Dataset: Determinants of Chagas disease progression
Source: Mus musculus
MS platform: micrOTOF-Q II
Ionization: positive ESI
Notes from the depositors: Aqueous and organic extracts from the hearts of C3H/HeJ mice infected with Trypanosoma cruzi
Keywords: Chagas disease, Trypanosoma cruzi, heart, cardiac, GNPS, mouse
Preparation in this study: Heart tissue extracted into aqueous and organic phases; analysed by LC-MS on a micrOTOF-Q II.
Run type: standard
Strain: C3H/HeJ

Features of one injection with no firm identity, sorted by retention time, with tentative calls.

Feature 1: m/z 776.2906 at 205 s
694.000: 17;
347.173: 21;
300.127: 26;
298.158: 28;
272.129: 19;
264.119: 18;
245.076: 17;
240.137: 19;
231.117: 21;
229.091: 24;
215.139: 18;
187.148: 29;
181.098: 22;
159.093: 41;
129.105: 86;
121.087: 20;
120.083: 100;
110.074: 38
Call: No confident match or formula.

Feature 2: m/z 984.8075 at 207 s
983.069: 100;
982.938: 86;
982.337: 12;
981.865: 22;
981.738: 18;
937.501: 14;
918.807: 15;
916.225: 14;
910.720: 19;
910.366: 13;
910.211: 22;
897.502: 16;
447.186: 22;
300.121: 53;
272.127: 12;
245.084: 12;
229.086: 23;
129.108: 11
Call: Best ion formula, uncertain: C64H106NO6+.

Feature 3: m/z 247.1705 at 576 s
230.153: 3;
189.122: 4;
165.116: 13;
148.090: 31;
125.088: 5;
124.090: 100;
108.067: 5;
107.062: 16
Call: Possibly a dimer of the ion at 124.090. Candidate ion formulas, none certain: C16H23O2+, score 0.59.

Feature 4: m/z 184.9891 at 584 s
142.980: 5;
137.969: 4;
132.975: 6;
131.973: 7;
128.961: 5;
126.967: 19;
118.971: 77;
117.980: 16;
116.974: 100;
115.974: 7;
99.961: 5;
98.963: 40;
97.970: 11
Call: Likely inorganic or metal-containing ion. Estimated probability 0.80.

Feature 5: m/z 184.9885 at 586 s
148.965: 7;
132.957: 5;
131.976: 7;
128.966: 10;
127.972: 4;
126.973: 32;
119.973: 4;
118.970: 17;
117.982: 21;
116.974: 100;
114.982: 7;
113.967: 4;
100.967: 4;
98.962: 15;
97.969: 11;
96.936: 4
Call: Likely inorganic or metal-containing ion. Estimated probability 0.80.
